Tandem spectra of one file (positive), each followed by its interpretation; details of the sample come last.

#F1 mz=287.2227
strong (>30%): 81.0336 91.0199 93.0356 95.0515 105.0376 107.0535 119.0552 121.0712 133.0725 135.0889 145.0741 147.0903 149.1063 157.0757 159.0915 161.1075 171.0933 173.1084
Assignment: Low-mass fragments fit 161.1075 C10H13N2+, 157.0757 C10H9N2+, 81.0336 C5H5O+. Retention 5.3 min.

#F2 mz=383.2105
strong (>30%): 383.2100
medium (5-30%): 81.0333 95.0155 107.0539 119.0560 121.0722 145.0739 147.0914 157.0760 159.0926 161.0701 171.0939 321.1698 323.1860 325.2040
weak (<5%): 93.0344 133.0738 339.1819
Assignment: Low-mass fragments fit 157.0760 C10H9N2+, 81.0333 C5H5O+. Retention 5.3 min.

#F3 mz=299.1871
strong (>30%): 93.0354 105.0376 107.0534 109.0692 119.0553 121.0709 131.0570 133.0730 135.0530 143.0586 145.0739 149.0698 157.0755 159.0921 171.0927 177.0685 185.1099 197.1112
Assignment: Low-mass fragments fit 157.0755 C10H9N2+. Retention 5.3 min.

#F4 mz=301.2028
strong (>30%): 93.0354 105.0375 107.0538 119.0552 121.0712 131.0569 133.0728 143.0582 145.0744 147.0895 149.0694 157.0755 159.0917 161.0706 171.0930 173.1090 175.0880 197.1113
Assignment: Low-mass fragments fit 157.0755 C10H9N2+. Retention 5.3 min.

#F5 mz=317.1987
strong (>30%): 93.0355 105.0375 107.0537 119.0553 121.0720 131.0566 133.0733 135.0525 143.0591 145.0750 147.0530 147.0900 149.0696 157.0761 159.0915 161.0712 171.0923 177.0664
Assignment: Low-mass fragments fit 157.0761 C10H9N2+. Retention 5.4 min.

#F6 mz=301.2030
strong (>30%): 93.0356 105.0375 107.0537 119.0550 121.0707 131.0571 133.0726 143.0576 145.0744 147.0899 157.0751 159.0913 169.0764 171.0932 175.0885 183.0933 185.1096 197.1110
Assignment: Low-mass fragments fit 169.0764 C11H9N2+. Retention 5.4 min.

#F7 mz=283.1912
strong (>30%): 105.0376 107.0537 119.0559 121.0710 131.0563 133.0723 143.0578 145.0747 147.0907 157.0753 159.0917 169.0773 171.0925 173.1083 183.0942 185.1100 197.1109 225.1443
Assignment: No annotation. Retention 5.4 min.

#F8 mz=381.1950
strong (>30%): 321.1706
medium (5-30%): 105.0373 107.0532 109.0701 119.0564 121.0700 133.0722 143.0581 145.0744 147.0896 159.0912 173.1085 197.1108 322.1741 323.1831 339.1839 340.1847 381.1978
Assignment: Tentative composition C19H22FN8+. A better scan would help confirm this. Retention 5.4 min.
Possible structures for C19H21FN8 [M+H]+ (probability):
- Nc1nc(CN2CCN(c3ccccn3)CC2)nc(Nc2ccc(F)cc2)n1: 24%
- not listed: 76%
Annotated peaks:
- 321.1706 C17H19N7+•
- 381.1978 C19H22FN8+ precursor

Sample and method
Species: Sarcophyton glaucum
MS platform: maXis
Study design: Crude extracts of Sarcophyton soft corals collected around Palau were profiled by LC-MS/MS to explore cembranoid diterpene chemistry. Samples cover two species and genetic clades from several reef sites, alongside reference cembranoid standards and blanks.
Latitude and longitude as deposited: 7.70 N, 134.56 E
Method: C18 reverse phase, ESI positive, maXis
Strain: S. glaucum clade D
Extract: dichloromethane-methanol (1:1)
Material: soft coral crude extract
Data set: Sarcophyton coral samples from Palau
Repository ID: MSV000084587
